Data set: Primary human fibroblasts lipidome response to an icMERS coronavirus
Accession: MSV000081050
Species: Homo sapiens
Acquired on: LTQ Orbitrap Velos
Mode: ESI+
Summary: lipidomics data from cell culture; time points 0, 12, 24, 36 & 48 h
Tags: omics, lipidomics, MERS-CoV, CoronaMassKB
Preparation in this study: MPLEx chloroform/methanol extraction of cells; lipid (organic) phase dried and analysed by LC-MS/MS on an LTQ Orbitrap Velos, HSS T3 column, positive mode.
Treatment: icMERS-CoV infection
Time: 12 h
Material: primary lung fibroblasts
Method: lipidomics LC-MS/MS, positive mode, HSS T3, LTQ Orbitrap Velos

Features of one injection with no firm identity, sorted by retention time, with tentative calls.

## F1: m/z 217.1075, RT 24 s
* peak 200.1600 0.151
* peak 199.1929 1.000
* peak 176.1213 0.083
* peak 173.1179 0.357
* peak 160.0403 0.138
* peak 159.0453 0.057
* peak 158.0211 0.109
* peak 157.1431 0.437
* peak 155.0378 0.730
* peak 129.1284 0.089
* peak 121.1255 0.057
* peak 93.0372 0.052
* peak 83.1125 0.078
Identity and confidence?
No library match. Formula: undetermined. Neutral losses: CO2 to 173.1179. Small ions: 173.1179 C9H17O3+.

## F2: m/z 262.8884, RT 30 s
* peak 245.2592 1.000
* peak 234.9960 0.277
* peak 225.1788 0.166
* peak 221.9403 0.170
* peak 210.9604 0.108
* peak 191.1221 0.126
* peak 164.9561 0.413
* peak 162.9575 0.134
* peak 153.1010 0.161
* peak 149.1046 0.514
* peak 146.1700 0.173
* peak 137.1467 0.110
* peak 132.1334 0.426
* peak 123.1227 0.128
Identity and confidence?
Likely inorganic or metal-containing ion. A better scan would help confirm this. (p = 0.77)

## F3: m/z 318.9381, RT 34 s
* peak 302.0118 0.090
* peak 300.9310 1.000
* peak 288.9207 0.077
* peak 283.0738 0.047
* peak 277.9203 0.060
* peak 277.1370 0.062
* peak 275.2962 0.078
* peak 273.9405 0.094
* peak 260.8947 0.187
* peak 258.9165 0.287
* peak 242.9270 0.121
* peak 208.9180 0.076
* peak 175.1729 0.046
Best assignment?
Likely inorganic or metal-containing ion. (p = 0.65)

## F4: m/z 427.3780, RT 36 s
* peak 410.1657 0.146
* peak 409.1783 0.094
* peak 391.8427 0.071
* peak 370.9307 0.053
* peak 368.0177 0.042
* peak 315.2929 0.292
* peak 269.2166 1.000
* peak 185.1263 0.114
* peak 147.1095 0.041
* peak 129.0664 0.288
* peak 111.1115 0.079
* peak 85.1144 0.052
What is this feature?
Ion formula probably C26H51O4+. A better scan would help confirm this. Much of the strong signal is not assigned to this ion.

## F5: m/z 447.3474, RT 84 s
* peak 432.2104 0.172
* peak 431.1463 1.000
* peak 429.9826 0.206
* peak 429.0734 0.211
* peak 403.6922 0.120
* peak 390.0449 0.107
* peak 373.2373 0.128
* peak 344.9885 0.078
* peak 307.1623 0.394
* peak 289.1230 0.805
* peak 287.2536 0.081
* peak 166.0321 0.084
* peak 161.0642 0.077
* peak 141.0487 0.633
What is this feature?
Ion formula probably C28H47O4+. A better scan would help confirm this. Much of the strong signal is not assigned to this ion.

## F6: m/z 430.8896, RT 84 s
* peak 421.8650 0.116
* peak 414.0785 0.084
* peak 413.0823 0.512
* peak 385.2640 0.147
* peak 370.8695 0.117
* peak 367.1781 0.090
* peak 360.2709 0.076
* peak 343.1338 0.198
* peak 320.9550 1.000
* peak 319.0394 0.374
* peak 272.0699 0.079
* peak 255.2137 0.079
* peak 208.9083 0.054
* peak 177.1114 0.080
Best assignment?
Likely inorganic or metal-containing ion. A better scan would help confirm this. (p = 0.73)

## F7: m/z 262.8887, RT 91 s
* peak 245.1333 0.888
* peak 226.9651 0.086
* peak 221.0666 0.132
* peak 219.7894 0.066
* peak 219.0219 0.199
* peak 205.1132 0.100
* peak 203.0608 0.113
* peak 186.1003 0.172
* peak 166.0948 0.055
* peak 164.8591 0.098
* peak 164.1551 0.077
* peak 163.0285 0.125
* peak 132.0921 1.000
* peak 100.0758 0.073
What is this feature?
Likely inorganic or metal-containing ion. A better scan would help confirm this. (p = 0.78)

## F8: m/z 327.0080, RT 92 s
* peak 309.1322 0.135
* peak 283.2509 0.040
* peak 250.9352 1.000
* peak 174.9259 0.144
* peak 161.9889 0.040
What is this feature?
Ion formula probably C9H19Cl3O4P+. A better scan would help confirm this. Much of the strong signal is not assigned to this ion.

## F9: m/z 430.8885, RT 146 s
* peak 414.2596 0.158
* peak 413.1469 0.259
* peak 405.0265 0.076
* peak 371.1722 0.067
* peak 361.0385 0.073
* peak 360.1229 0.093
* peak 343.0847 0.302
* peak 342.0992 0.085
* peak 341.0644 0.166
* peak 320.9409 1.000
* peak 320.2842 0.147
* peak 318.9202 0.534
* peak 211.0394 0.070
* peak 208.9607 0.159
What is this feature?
Likely inorganic or metal-containing ion. A better scan would help confirm this. (p = 0.78)

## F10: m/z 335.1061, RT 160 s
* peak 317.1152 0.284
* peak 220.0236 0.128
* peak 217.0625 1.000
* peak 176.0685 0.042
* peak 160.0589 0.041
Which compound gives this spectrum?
Ion formula probably C16H19N2O4S+. A better scan would help confirm this.

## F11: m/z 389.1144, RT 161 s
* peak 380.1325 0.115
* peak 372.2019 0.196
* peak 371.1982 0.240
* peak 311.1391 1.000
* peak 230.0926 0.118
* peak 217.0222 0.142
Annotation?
Ion formula C17H22N2NaO5S+; adduct and structure open. This ion alone may not settle the call.

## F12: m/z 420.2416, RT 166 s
* peak 291.0898 1.000 <C12H19O6S+>
* peak 238.0841 0.064
* peak 197.0480 0.267 <C6H13O5S+>
* peak 165.0912 0.138 <C10H13O2+>
* peak 153.0217 0.774 <C4H9O4S+>
* peak 121.0648 0.550 <C8H9O+>
* peak 108.9953 0.100 <C2H5O3S+>
What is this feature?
[M+NH4]+ of C20H34O6S; a weak lead is entsufon, CC(C)(C)CC(C)(C)c1ccc(OCCOCCOCCS(=O)(=O)O)cc1 or something close to it. (p = 0.53).
Chance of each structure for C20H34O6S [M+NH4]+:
- entsufon, CC(C)(C)CC(C)(C)c1ccc(OCCOCCOCCS(=O)(=O)O)cc1, p=0.49
- other, p=0.51

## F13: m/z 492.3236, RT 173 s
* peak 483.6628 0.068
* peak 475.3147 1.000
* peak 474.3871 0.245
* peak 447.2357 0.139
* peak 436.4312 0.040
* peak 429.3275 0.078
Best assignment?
Ion formula probably C28H47NO4P+. This ion alone may not settle the call. Much of the strong signal is not assigned to this ion.

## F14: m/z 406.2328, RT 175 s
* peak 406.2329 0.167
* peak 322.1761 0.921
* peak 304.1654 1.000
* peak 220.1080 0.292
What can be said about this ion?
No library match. Formula candidates: C21H32N3O5+ (96% of fragment height). If right, neutral C21H31N3O5, [M+H]+. Under C21H32N3O5+: fragments: 322.1761 C16H24N3O4+, 304.1654 C16H22N3O3+, 220.1080 C11H14N3O2+.

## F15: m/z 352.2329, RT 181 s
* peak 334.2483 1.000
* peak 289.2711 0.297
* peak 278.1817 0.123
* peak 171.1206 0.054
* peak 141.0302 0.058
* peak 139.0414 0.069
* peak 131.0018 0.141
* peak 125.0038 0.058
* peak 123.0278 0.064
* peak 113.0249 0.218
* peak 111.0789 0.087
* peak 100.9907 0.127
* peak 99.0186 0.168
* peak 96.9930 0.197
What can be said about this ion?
Ion formula C16H34NO7+; adduct and structure open. A better scan would help confirm this. Much of the strong signal is not assigned to this ion.

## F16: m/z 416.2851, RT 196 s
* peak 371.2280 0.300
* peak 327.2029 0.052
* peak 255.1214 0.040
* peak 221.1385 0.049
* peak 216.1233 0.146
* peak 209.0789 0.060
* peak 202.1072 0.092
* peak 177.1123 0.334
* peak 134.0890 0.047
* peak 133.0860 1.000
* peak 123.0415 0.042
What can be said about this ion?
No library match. Formula: undetermined. Neutral losses: C2H7N to 371.2280. Small ions: 133.0860 C6H13O3+.

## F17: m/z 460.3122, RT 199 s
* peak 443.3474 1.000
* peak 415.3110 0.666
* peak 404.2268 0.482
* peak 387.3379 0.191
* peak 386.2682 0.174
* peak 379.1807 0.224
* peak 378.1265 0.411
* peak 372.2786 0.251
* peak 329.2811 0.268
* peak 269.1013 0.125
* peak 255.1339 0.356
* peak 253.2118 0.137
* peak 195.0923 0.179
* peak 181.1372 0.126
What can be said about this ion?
Ion formula probably C20H46NO10+. A better scan would help confirm this. Much of the strong signal is not assigned to this ion.

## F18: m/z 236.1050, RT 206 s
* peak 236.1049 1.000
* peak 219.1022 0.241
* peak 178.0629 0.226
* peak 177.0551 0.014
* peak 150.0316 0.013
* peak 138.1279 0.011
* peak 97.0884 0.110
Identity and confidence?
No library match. Formula candidates: C14H15NNaO+ (91% of fragment height).

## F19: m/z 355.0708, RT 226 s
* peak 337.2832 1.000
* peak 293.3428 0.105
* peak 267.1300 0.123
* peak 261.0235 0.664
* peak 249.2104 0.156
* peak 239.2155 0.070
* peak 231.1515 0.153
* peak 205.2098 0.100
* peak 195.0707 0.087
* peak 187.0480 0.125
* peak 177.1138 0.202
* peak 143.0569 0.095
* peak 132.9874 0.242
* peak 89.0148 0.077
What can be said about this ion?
Likely siloxane background ion. A better scan would help confirm this. (p = 0.93)

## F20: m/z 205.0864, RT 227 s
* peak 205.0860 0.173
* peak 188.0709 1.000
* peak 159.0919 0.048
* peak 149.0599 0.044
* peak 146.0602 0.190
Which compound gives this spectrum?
Ion formula probably C12H13O3+. The call may need more than this one scan. Much of the strong signal is not assigned to this ion.

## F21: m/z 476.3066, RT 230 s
* peak 459.2800 0.076 <C20H43O11+ (NH3 lost)>
* peak 221.1385 0.043 <C10H21O5+>
* peak 177.1121 0.281 <C8H17O4+>
* peak 133.0859 1.000 <C6H13O3+>
Best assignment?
Likely decaethylene glycol, OCCOCCOCCOCCOCCOCCOCCOCCOCCOCCO (C20H42O11, [M+NH4]+). (p = 0.87).
Chance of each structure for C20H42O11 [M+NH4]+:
- decaethylene glycol, OCCOCCOCCOCCOCCOCCOCCOCCOCCOCCO, p=0.87
- other, p=0.13

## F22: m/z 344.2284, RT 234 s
* peak 316.7916 0.069
* peak 256.1252 0.131
* peak 235.9793 0.083
* peak 177.1120 0.156 <C8H17O4+>
* peak 144.9395 0.074
* peak 133.9533 0.069
* peak 133.0859 1.000 <C6H13O3+>
* peak 100.1120 0.326
* peak 100.0753 0.293
* peak 98.9750 0.062
* peak 98.9717 0.060
* peak 94.9142 0.061
Identity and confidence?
Ion formula probably C14H34NO8+. (p = 0.88)

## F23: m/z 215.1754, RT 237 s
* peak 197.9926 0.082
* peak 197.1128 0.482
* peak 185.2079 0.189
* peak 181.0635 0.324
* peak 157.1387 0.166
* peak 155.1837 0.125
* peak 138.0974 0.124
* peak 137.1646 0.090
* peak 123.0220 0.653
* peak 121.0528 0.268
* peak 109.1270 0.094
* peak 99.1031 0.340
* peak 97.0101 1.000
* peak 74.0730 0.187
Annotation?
Ion formula C11H23N2O2+; adduct and structure open. A better scan would help confirm this. Much of the strong signal is not assigned to this ion.

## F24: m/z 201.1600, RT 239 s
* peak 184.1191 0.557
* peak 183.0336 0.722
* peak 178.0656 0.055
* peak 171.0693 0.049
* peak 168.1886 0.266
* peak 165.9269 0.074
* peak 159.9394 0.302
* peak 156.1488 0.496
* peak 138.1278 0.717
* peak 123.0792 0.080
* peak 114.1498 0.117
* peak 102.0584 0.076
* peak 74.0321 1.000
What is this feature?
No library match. Formula: undetermined. Small ions: 138.1278 C9H16N+.

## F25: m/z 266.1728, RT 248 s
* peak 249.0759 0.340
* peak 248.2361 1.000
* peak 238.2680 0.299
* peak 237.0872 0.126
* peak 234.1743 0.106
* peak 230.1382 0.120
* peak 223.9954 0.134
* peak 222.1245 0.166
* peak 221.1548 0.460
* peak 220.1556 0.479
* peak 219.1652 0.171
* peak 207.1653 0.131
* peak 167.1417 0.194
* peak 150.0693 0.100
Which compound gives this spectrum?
Ion formula C13H25NNaO3+; adduct and structure open. This ion alone may not settle the call. Much of the strong signal is not assigned to this ion.

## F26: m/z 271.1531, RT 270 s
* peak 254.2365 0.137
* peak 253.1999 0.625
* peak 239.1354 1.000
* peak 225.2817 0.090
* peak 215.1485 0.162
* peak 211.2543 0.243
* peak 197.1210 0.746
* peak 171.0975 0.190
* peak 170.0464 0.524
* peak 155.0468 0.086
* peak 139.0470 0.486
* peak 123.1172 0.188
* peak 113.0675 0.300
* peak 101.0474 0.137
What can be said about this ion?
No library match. Formula: undetermined. Small ions: 123.1172 C9H15+.

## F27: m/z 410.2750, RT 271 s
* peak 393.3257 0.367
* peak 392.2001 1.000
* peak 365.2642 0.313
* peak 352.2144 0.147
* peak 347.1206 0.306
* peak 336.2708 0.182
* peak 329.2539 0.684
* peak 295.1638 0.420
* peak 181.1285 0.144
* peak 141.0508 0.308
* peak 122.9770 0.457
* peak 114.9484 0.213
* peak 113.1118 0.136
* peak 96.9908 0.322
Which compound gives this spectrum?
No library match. Formula: undetermined.

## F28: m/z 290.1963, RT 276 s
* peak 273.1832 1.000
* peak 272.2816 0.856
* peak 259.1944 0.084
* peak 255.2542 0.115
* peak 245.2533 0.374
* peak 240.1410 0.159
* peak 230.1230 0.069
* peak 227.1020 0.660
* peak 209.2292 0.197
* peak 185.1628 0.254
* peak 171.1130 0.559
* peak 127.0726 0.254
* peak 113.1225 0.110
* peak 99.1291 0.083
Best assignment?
Ion formula probably C14H28NO5+. A better scan would help confirm this. Much of the strong signal is not assigned to this ion.

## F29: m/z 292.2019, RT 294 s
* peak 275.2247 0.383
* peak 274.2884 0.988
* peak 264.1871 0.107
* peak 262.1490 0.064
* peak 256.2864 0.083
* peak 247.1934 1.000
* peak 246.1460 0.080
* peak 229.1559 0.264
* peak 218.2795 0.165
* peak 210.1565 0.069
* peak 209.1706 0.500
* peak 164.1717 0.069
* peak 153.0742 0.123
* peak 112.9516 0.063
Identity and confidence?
Ion formula probably C16H26N3O2+. A better scan would help confirm this. Much of the strong signal is not assigned to this ion.
